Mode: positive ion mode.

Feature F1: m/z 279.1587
(205.0854; 100) = C12H13O3+ loss of C4H10O; (261.2451; 38); (149.0065; 22); (221.2309; 5); (243.1601; 4); (233.2535; 4); (235.2657; 2); (219.2461; 2)
-> Ion C16H23O4+, likely [M+H]+ of C16H22O4; structure open. Class: Benzene and substituted derivatives. This scan alone may not settle the call. Confidence 0.84. It comes off at 8.2 min.
Ranked candidates for C16H22O4 [M+H]+: Dibutyl phthalate, CCCCOC(=O)c1ccccc1C(=O)OCCCC: 10%; Diisobutyl phthalate, CC(C)COC(=O)c1ccccc1C(=O)OCC(C)C: 4%; Octyl hydrogen phthalate, CCCCCCCCOC(=O)c1ccccc1C(=O)O: 3%; something else: 83%

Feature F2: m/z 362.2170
(119.0855; 100) = C9H11+; (99.0441; 73) = C5H7O2+; (120.0889; 63); (97.0646; 52) = C6H9O+; (113.0597; 35) = C6H9O2+; (241.2720; 33); (101.0596; 30) = C5H9O2+; (115.0753; 30) = C6H11O2+; (123.0802; 19) = C8H11O+; (157.0854; 15) = C8H13O3+
(109.1011; 14) = C8H13+; (131.0701; 13) = C6H11O3+; (121.1017; 13) = C9H13+; (111.0802; 13) = C7H11O+; (137.0960; 11) = C9H13O+; (95.0848; 11) = C7H11+; (240.2697; 10); (344.2534; 10)
-> Ion C17H32NO7+, likely [M+NH4]+ of C17H28O7; structure open. This scan alone may not settle the call. Confidence 0.73. It comes off at 8.0 min.

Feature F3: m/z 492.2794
(99.0438; 100) = C5H7O2+; (97.0646; 78) = C6H9O+; (113.0596; 55) = C6H9O2+; (123.0804; 49) = C8H11O+; (115.0754; 42) = C6H11O2+; (473.3592; 41); (131.0706; 41) = C6H11O3+; (101.0593; 41) = C5H9O2+; (111.0804; 36) = C7H11O+; (449.2002; 28)
(95.0855; 24) = C7H11+; (431.1913; 24); (175.1122; 21) = C12H15O+; (403.3558; 19); (99.0800; 18) = C6H11O+; (142.0987; 17); (274.1517; 15); (127.0757; 14) = C7H11O2+
-> Tentative composition C23H42NO10+. Confidence 0.59. It comes off at 7.9 min.

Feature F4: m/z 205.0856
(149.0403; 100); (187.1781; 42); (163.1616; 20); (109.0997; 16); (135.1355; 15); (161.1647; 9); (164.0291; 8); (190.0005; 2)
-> Tentative composition C12H13O3+. This scan alone may not settle the call. Much of the strong signal is not assigned to this ion. It comes off at 7.9 min.

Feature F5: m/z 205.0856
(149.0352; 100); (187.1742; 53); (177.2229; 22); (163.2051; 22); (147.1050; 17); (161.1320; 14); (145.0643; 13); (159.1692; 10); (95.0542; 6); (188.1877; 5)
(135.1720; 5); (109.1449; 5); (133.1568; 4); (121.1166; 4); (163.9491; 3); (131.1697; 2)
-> Tentative composition C12H13O3+. This scan alone may not settle the call. Much of the strong signal is not assigned to this ion. It comes off at 7.7 min.

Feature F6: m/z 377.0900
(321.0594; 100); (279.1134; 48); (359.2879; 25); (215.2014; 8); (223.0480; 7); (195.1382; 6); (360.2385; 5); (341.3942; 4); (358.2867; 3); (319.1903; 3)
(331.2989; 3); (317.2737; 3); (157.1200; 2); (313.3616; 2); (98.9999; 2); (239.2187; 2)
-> Likely calcium adduct ion: CaC17H21O7+. This scan alone may not settle the call. Confidence 0.77. It comes off at 7.8 min.

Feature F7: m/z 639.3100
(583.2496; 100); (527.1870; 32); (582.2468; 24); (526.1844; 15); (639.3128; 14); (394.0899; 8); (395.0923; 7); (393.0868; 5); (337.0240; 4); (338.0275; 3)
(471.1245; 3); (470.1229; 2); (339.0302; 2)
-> Formula candidates: C31H47N2O12+ (score 0.11, explains 67%). Neutral losses: C4H8 to 583.2496. It comes off at 8.2 min.

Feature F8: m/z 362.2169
(99.0439; 100) = C5H7O2+; (97.0646; 71) = C6H9O+; (119.0856; 51) = C9H11+; (101.0593; 45) = C5H9O2+; (113.0598; 43) = C6H9O2+; (123.0801; 30) = C8H11O+; (115.0754; 27) = C6H11O2+; (120.0890; 25); (111.0804; 23) = C7H11O+; (157.0856; 20) = C8H13O3+
(241.2722; 19); (95.0850; 17) = C7H11+; (141.0910; 11) = C8H13O2+; (121.1007; 11) = C9H13+; (109.0638; 11) = C7H9O+; (159.8527; 10); (95.0484; 10) = C6H7O+; (151.1113; 10) = C10H15O+
-> Ion C17H32NO7+, likely [M+NH4]+ of C17H28O7; structure open. Confidence 0.76. It comes off at 7.6 min.

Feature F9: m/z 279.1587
(149.0235; 100) = C8H5O3+; (279.1567; 49) = C16H23O4+ (precursor); (137.0964; 13) = C9H13O+; (261.2216; 8); (139.1113; 7) = C9H15O+; (177.1271; 7) = C12H17O+; (109.1012; 7) = C8H13+; (243.1377; 7) = C16H19O2+ loss of 2 H2O; (151.1114; 5) = C10H15O+; (191.1046; 5)
(261.1484; 5) = C16H21O3+ loss of H2O; (261.1848; 5); (121.1008; 5) = C9H13+; (135.1170; 4) = C10H15+; (111.0797; 4) = C7H11O+; (123.1171; 4); (203.1786; 3); (95.0851; 3)
-> Tentatively Butyl isobutyl phthalate, CCCCOC(=O)c1ccccc1C(=O)OCC(C)C or a related isomer (C16H22O4, [M+H]+). Confidence 0.50. It comes off at 8.0 min.

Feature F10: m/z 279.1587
(149.0235; 100) = C8H5O3+; (279.1575; 39) = C16H23O4+ (precursor); (137.0961; 10) = C9H13O+; (215.1433; 9) = C15H19O+ loss of CH2O2 + H2O; (261.2228; 9); (123.0804; 7) = C8H11O+; (223.0512; 6); (261.1864; 5); (109.1013; 4) = C8H13+; (121.1014; 4) = C9H13+
(135.0804; 4) = C9H11O+; (261.1450; 4); (175.1481; 3); (163.1122; 3); (135.1175; 3); (191.1049; 3); (149.1338; 3); (243.1376; 3)
-> Ion C16H23O4+, likely [M+H]+ of C16H22O4; structure open. Confidence 1.00. It comes off at 7.8 min.
Ranked candidates for C16H22O4 [M+H]+: Dibutyl phthalate, CCCCOC(=O)c1ccccc1C(=O)OCCCC: 20%; Diisobutyl phthalate, CC(C)COC(=O)c1ccccc1C(=O)OCC(C)C: 4%; Octyl hydrogen phthalate, CCCCCCCCOC(=O)c1ccccc1C(=O)O: 4%; something else: 72%

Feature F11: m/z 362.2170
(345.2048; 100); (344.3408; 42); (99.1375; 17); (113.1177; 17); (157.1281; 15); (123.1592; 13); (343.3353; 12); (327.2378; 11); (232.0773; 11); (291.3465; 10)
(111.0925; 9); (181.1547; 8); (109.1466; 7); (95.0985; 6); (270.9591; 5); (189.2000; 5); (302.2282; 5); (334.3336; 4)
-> Tentative composition C17H32NO7+. This scan alone may not settle the call. Much of the strong signal is not assigned to this ion. It comes off at 7.8 min.

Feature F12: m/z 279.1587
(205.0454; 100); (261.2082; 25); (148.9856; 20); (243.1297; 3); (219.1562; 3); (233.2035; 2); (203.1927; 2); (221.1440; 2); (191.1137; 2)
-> Composition C16H23O4+; not identified further. This scan alone may not settle the call. Much of the strong signal is not assigned to this ion. It comes off at 7.6 min.

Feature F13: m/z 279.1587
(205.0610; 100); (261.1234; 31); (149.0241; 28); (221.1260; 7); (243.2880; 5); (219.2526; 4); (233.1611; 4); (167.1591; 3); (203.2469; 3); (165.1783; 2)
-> Tentative composition C16H23O4+. Much of the strong signal is not assigned to this ion. It comes off at 8.0 min.

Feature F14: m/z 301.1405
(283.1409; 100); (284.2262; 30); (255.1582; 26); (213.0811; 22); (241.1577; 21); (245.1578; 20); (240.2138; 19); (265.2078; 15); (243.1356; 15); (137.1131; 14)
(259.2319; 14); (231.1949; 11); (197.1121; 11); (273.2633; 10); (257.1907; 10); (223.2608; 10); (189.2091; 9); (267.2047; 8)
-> Composition C16H22NaO4+; not identified further. Another ion of the same compound would help confirm this. Much of the strong signal is not assigned to this ion. It comes off at 7.7 min.

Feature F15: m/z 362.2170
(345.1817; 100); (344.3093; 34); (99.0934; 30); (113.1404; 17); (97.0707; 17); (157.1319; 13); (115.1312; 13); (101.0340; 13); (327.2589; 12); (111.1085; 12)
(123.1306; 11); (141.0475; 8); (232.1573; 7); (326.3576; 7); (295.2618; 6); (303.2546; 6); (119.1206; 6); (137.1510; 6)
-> Tentative composition C17H32NO7+. This scan alone may not settle the call. Much of the strong signal is not assigned to this ion. It comes off at 8.0 min.

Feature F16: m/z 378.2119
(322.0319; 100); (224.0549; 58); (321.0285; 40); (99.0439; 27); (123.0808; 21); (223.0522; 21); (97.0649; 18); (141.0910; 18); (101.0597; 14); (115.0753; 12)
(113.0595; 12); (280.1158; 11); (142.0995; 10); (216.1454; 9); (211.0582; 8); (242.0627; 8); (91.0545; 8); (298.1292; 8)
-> Small ions: 141.0910 C8H13O2+, 123.0808 C8H11O+, 115.0753 C6H11O2+, 113.0595 C6H9O2+, 101.0597 C5H9O2+, 99.0439 C5H7O2+, 97.0649 C6H9O+, 91.0545 C7H7+. It comes off at 7.8 min.

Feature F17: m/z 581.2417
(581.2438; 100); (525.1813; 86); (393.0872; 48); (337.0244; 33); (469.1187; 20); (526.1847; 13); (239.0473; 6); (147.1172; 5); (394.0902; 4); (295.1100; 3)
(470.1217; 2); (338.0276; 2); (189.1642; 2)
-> Neutral losses: C4H8 to 525.1813. Small ions: 147.1172 C11H15+. It comes off at 8.0 min.

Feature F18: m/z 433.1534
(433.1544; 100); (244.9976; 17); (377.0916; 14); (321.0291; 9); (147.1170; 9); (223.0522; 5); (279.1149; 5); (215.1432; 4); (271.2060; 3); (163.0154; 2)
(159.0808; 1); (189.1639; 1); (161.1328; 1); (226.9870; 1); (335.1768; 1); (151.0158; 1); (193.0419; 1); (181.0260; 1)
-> Neutral losses: C4H8 to 377.0916. Small ions: 161.1328 C12H17+, 147.1170 C11H15+. It comes off at 7.7 min.

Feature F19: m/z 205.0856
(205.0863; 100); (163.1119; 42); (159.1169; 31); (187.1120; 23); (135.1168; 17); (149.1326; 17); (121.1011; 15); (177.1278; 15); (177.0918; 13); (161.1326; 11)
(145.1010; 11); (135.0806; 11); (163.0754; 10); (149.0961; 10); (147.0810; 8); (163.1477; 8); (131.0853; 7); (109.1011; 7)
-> Tentative composition C12H13O3+. This scan alone may not settle the call. It comes off at 7.9 min.

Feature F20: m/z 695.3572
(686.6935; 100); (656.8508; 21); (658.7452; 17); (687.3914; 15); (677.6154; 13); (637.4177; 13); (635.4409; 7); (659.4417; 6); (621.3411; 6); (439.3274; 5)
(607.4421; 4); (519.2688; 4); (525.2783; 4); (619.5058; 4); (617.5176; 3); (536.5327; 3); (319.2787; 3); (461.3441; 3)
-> Tentative composition C35H57N2O8P2+. Another ion of the same compound would help confirm this. Much of the strong signal is not assigned to this ion. It comes off at 8.0 min.

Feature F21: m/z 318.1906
(99.0439; 100) = C5H7O2+; (157.0861; 45) = C8H13O3+; (97.0646; 39) = C6H9O+; (115.0753; 35) = C6H11O2+; (101.0595; 18) = C5H9O2+; (113.0597; 11) = C6H9O2+; (123.0805; 9) = C8H11O+; (125.0599; 8) = C7H9O2+; (141.0911; 8) = C8H13O2+; (95.0853; 6) = C7H11+
(109.0652; 5) = C7H9O+; (169.0857; 5) = C9H13O3+; (127.0757; 5) = C7H11O2+; (111.0801; 5) = C7H11O+; (137.0962; 4) = C9H13O+; (203.0920; 4) = C9H15O5+; (109.1014; 4); (139.0761; 4)
-> Ion C15H28NO6+, likely [M+NH4]+ of C15H24O6; structure open. Confidence 0.87. It comes off at 7.9 min.
Ranked candidates for C15H24O6 [M+NH4]+: CC=COC1C(C2COC(C)(C)O2)OC2OC(C)(C)OC21: 11%; something else: 89%

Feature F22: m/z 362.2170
(99.0439; 100) = C5H7O2+; (97.0646; 69) = C6H9O+; (119.0857; 63) = C9H11+; (113.0596; 47) = C6H9O2+; (101.0595; 38) = C5H9O2+; (157.0858; 31) = C8H13O3+; (111.0806; 30) = C7H11O+; (123.0801; 29) = C8H11O+; (120.0884; 27); (115.0756; 27) = C6H11O2+
(291.2309; 24); (109.1014; 19) = C8H13+; (95.0852; 19) = C7H11+; (137.0954; 17) = C9H13O+; (131.0711; 16) = C6H11O3+; (241.2721; 15); (109.0635; 12); (233.0595; 11)
-> Tentative composition C17H32NO7+. Confidence 0.59. It comes off at 7.8 min.

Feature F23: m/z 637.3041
(581.2429; 100) = C29H43O8P2+ loss of C4H8; (525.1804; 38) = C25H35O8P2+; (393.0866; 17) = C15H23O8P2+; (637.3060; 12) = C33H51O8P2+ (precursor); (337.0237; 7) = C11H15O8P2+; (469.1178; 4) = C21H27O8P2+
-> Tentative composition C33H51O8P2+. Another ion of the same compound would help confirm this. Confidence 0.72. It comes off at 8.2 min.

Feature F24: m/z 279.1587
(149.0233; 100) = C8H5O3+; (279.1573; 38) = C16H23O4+ (precursor); (137.0960; 13) = C9H13O+; (261.2217; 8); (123.1162; 6) = C9H15+; (123.0802; 6) = C8H11O+; (109.1005; 5) = C8H13+; (261.1462; 4); (177.1293; 4); (193.1596; 4) = C13H21O+ loss of C3H2O3
(149.1331; 4) = C11H17+; (107.0854; 4); (151.1108; 4); (121.1010; 4); (243.1406; 3); (133.1006; 3); (257.0492; 3); (261.1093; 3)
-> Ion C16H23O4+, likely [M+H]+ of C16H22O4; structure open. Class: Benzene and substituted derivatives. Confidence 0.89. It comes off at 7.6 min.
Ranked candidates for C16H22O4 [M+H]+: Dibutyl phthalate, CCCCOC(=O)c1ccccc1C(=O)OCCCC: 9%; Diisobutyl phthalate, CC(C)COC(=O)c1ccccc1C(=O)OCC(C)C: 4%; Octyl hydrogen phthalate, CCCCCCCCOC(=O)c1ccccc1C(=O)O: 4%; something else: 83%

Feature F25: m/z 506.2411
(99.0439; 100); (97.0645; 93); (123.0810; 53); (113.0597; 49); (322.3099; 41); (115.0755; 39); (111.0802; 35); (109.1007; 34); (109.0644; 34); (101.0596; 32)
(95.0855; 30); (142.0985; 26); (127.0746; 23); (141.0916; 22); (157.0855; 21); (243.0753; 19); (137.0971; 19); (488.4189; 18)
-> Small ions: 141.0916 C8H13O2+, 123.0810 C8H11O+, 115.0755 C6H11O2+, 113.0597 C6H9O2+, 111.0802 C7H11O+, 109.1007 C8H13+, 101.0596 C5H9O2+, 99.0439 C5H7O2+, 97.0645 C6H9O+, 95.0855 C7H11+. It comes off at 7.7 min.

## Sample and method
Organism or sample type: Homo sapiens
Instrument: LTQ Orbitrap Velos
Time: 0 h
Method: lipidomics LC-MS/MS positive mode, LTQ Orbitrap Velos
Treatment: Ebola virus infection
Extract: chloroform/methanol lipid phase (MPLEx)
Material: hepatocarcinoma cell line cells
Title: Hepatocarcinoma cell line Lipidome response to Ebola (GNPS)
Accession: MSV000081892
